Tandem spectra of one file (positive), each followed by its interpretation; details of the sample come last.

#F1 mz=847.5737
423.2195, 25 / 437.2352, 25 / 449.1970, 144 C28H25N4O2+ / 463.2131, 226 C29H27N4O2+ / 464.2213, 69 / 465.2292, 40 C29H29N4O2+ / 467.2039, 23 / 475.2126, 156 C30H27N4O2+
481.2233, 35 / 482.2307, 44 / 493.2608, 51 C31H33N4O2+ / 495.2362, 33 / 517.2236, 117 C34H31NO4+• / 519.2396, 75 C32H31N4O3+ / 535.2343, 339 C32H31N4O4+ / 536.2425, 160
537.2482, 21 / 538.2587, 50 C34H36NO5+ / 551.2662, 146 C33H35N4O4+ / 553.2440, 73 C32H33N4O5+ / 554.2538, 61 / 568.2684, 341 C33H36N4O5+• / 569.2763, 926 C33H37N4O5+ / 829.5569, 37
847.5747, 1000 C53H75N4O5+ (precursor)
Result: [M+H]+ of C53H74N4O5; a weak lead is COC(=O)C1C(=O)c2c3[nH]c(c2C)C=c2[nH]c(c(C)c2C)=Cc2[nH]c(c(C)c2C)C=C2NC(=C31)C(CCC(=O)OCC=C(C)CCCC(C)CCCC(C)CCCC(C)C)C2C or something close to it. Class: Tetrapyrroles and derivatives. Confidence 0.51. Eluted at 11.4 min.

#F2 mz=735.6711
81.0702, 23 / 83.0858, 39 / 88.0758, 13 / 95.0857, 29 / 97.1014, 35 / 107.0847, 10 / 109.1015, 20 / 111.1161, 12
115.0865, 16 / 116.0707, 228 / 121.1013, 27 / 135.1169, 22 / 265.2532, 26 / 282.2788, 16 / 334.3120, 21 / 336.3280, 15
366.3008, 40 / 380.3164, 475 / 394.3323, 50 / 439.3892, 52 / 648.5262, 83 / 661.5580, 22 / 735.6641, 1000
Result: Fragments with one fitting formula: 121.1013 C9H13+, 116.0707 C5H10NO2+, 97.1014 C7H13+, 95.0857 C7H11+, 83.0858 C6H11+. Eluted at 11.4 min.

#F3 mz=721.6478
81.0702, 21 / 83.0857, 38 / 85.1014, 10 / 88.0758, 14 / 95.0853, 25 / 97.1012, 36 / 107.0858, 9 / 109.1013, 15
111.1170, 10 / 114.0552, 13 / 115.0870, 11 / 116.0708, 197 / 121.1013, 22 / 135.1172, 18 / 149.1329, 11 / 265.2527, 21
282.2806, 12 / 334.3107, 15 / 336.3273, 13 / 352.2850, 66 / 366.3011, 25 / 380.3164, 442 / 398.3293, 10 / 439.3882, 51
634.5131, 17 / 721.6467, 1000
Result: Formula candidates: C44H85N2O5+ (97% of fragment height). Fragments with one fitting formula: 121.1013 C9H13+, 116.0708 C5H10NO2+, 97.1012 C7H13+, 95.0853 C7H11+, 83.0857 C6H11+. Eluted at 11.4 min.

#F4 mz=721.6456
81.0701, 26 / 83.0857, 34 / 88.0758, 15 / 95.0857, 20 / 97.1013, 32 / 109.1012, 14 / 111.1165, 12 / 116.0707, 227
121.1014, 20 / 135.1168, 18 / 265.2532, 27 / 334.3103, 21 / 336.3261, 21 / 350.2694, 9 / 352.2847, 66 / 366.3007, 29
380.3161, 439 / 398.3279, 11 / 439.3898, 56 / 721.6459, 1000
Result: Formula candidates: C44H85N2O5+ (100% of fragment height). If C44H85N2O5+: fragment formulas: 439.3898 C26H51N2O3+, 380.3161 C23H42NO3+, 366.3007 C22H40NO3+, 352.2847 C21H38NO3+, 336.3261 C22H42NO+, 334.3103 C22H40NO+, 265.2532 C18H33O+, 135.1168 C10H15+, 121.1014 C9H13+, 116.0707 C5H10NO2+, 97.1013 C7H13+, 95.0857 C7H11+, 83.0857 C6H11+, 81.0701 C6H9+. Eluted at 11.4 min.

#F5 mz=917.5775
91.9054, 77 / 276.3351, 41 / 465.2297, 287 C29H29N4O2+ / 477.2671, 58 / 479.2455, 109 C30H31N4O2+ / 480.2480, 64 C27H34N3O5+ / 491.2068, 76 / 503.2451, 1000
519.2379, 52 / 520.2473, 69 / 521.2545, 309 / 535.2725, 96 / 537.2495, 70 C32H33N4O4+ / 547.2340, 345 C33H31N4O4+ / 551.2657, 231 C33H35N4O4+ / 552.2723, 274 C30H38N3O7+
565.2456, 695 C33H33N4O5+ / 579.2596, 864 C34H35N4O5+ / 580.2664, 72 / 606.2468, 269 C35H34N4O6+• / 607.2549, 568 C35H35N4O6+ / 621.2368, 55 C35H33N4O7+ / 639.2820, 872 C36H39N4O7+ / 744.0168, 47
799.5560, 88 C52H71N4O3+ / 885.3888, 70 / 885.5520, 757 C55H73N4O6+ (loss of CH4O) / 917.5756, 602 C56H77N4O7+ (precursor)
Result: Best ion formula, uncertain: C56H77N4O7+. Confidence 0.54. Eluted at 11.5 min.
Chance of each structure for C56H76N4O7 [M+H]+: C=Cc1c(C)c2cc3nc(c4c5nc(cc6[nH]c(cc1[nH]2)c(C)c6CC)C(C)=C5C(=O)OC4(OC)C(=O)OC)C(CCC(=O)OCC=C(C)CCCC(C)CCCC(C)CCCC(C)C)C3C (0.27); C=Cc1c2[nH]c(c1C)C=C1N=C(C(=C(O)C(=O)OC)C3=NC(=CC4=NC(=C2)C(C)=C4CC)C(C)=C3C(=O)OC)C(CCC(=O)OCC=C(C)CCCC(C)CCCC(C)CCCC(C)C)C1C (0.04); none of these (0.69)

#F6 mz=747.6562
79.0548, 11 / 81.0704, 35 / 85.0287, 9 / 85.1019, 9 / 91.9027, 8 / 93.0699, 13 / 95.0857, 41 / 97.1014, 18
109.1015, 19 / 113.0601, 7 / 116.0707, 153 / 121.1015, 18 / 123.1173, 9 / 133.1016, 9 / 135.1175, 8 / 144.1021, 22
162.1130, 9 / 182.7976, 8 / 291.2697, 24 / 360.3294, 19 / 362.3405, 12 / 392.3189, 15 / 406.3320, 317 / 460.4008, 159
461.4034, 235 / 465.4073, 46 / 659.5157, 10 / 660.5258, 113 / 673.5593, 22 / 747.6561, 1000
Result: Fragments with one fitting formula: 144.1021 C7H14NO2+, 121.1015 C9H13+, 116.0707 C5H10NO2+, 109.1015 C8H13+, 97.1014 C7H13+, 95.0857 C7H11+, 81.0704 C6H9+. Eluted at 11.5 min.

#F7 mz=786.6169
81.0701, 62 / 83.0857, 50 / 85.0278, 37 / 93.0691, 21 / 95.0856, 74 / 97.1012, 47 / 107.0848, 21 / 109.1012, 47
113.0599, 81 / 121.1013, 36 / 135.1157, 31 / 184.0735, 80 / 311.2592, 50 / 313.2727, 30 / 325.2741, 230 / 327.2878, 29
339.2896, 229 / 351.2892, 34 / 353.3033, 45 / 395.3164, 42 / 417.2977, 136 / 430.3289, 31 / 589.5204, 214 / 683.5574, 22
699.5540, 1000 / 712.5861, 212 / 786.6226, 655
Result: Fragments with one fitting formula: 113.0599 C6H9O2+, 95.0856 C7H11+, 83.0857 C6H11+, 81.0701 C6H9+. Eluted at 11.5 min.

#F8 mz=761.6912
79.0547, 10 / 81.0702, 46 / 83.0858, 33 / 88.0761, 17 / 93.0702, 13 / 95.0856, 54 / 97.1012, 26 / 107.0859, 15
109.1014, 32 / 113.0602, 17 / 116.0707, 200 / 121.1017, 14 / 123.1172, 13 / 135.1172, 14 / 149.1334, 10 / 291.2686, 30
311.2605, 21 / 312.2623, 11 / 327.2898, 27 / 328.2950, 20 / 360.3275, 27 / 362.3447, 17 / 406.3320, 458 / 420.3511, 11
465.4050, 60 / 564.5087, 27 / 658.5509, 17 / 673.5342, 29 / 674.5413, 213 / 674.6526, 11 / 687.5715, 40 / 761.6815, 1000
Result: Fragments with one fitting formula: 116.0707 C5H10NO2+, 109.1014 C8H13+, 97.1012 C7H13+, 95.0856 C7H11+, 83.0858 C6H11+, 81.0702 C6H9+. Eluted at 11.5 min.

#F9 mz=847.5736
83.0855, 18 / 91.9063, 30 / 423.2170, 33 / 449.0374, 17 / 449.1947, 124 C25H27N3O5+• / 463.2129, 206 C29H27N4O2+ / 464.2218, 76 C31H30NO3+ / 465.2251, 35
475.2118, 125 C30H27N4O2+ / 482.2335, 36 C31H32NO4+ / 493.2568, 40 / 495.2424, 21 / 505.2539, 20 / 505.5085, 21 / 517.2245, 75 / 519.2375, 50 C32H31N4O3+
525.2852, 25 / 535.2330, 311 C32H31N4O4+ / 536.2421, 160 / 537.2460, 23 / 538.2585, 54 C34H36NO5+ / 551.2645, 134 C33H35N4O4+ / 553.2445, 52 C32H33N4O5+ / 554.2511, 37
568.2668, 320 C33H36N4O5+• / 569.2762, 863 C33H37N4O5+ / 610.3148, 20 / 829.5628, 48 C53H73N4O4+ (loss of H2O) / 847.5761, 1000 C53H75N4O5+ (precursor)
Result: [M+H]+ of C53H74N4O5; a weak lead is COC(=O)C1C(=O)c2c3[nH]c(c2C)C=c2[nH]c(c(C)c2C)=Cc2[nH]c(c(C)c2C)C=C2NC(=C31)C(CCC(=O)OCC=C(C)CCCC(C)CCCC(C)CCCC(C)C)C2C or something close to it. Class: Tetrapyrroles and derivatives. Confidence 0.51. Eluted at 11.5 min.

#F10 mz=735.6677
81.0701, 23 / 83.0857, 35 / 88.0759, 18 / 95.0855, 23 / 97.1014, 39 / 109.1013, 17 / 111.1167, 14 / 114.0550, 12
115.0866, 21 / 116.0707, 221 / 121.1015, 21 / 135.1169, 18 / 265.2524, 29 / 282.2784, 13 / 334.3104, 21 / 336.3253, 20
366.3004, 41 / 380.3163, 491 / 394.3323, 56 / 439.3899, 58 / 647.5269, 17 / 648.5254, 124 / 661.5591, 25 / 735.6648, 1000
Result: Fragments with one fitting formula: 116.0707 C5H10NO2+, 97.1014 C7H13+, 83.0857 C6H11+. Eluted at 11.5 min.

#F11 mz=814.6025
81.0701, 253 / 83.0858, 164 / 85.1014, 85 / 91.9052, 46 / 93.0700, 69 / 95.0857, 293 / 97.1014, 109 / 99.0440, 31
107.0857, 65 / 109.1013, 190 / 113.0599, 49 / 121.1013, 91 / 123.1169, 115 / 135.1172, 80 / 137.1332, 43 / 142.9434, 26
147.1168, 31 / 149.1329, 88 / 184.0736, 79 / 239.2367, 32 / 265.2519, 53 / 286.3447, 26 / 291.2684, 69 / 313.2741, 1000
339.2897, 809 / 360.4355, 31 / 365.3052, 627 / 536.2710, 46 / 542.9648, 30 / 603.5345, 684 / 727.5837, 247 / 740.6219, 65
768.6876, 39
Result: Fragments with one fitting formula: 149.1329 C11H17+, 135.1172 C10H15+, 123.1169 C9H15+, 121.1013 C9H13+, 109.1013 C8H13+, 107.0857 C8H11+, 97.1014 C7H13+, 95.0857 C7H11+, 93.0700 C7H9+, 85.1014 C6H13+, 83.0858 C6H11+, 81.0701 C6H9+. Eluted at 11.5 min.

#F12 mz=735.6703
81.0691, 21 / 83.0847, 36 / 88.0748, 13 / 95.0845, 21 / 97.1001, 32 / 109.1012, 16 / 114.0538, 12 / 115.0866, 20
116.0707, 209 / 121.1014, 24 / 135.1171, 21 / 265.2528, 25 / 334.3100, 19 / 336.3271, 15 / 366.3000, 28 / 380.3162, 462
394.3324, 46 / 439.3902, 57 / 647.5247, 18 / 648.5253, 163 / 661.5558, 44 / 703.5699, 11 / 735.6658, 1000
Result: Fragments with one fitting formula: 121.1014 C9H13+, 116.0707 C5H10NO2+. Eluted at 11.5 min.

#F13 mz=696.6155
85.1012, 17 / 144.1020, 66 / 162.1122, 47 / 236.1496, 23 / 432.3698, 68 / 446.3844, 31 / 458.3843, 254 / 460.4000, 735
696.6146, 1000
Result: Formula candidates: C42H82NO6+ (92% of fragment height). If C42H82NO6+: peaks explained: 460.4000 C26H54NO5+, 458.3843 C26H52NO5+, 446.3844 C25H52NO5+, 432.3698 C24H50NO5+, 162.1122 C7H16NO3+. Eluted at 11.5 min.

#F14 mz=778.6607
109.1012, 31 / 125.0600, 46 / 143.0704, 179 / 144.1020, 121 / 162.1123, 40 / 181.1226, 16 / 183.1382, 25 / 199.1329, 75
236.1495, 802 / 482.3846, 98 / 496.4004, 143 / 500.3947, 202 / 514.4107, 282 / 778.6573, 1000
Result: Fragments with one fitting formula: 144.1020 C7H14NO2+, 143.0704 C7H11O3+, 125.0600 C7H9O2+. Eluted at 11.5 min.

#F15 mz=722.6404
75.0445, 9 / 81.0703, 14 C6H9+ / 83.0859, 14 C6H11+ / 85.1012, 9 / 91.9046, 14 / 95.0857, 14 C7H11+ / 97.1015, 25 C7H13+ / 109.1011, 12
116.0708, 77 C5H10NO2+ / 117.0744, 11 / 123.1167, 8 / 130.0868, 7 / 144.1018, 33 C7H14NO2+ / 162.1125, 20 C7H16NO3+ / 236.1497, 13 / 335.3123, 7
352.2859, 14 / 353.2873, 8 / 380.3165, 79 C23H42NO3+ / 381.3193, 98 / 432.3682, 107 C24H50NO5+ / 440.3951, 18 / 458.3844, 89 C26H52NO5+ / 460.3996, 132 C26H54NO5+
486.4155, 346 C28H56NO5+ / 635.5145, 14 / 722.6385, 1000 C43H84N3O5+ (precursor)
Result: Best ion formula, uncertain: C43H84N3O5+. This ion alone may not settle the call. Confidence 0.57. Eluted at 11.6 min.

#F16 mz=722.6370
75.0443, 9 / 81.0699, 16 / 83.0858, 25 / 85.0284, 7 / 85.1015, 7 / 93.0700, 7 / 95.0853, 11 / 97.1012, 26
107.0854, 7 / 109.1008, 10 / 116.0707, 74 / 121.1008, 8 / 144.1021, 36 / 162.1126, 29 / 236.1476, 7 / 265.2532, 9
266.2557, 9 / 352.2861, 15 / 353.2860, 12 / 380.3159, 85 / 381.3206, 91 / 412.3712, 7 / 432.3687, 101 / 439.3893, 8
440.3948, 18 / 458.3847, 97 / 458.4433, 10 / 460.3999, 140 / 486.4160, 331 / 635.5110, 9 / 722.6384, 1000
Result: Fragments with one fitting formula: 162.1126 C7H16NO3+, 144.1021 C7H14NO2+, 116.0707 C5H10NO2+, 97.1012 C7H13+, 83.0858 C6H11+. Eluted at 11.6 min.

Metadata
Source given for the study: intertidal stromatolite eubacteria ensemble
Mass spectrometer: Q Exactive
Preparation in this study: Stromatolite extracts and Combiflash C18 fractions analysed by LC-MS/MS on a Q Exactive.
Setting: intertidal pool
Material: stromatolite
Flag: 7
Study: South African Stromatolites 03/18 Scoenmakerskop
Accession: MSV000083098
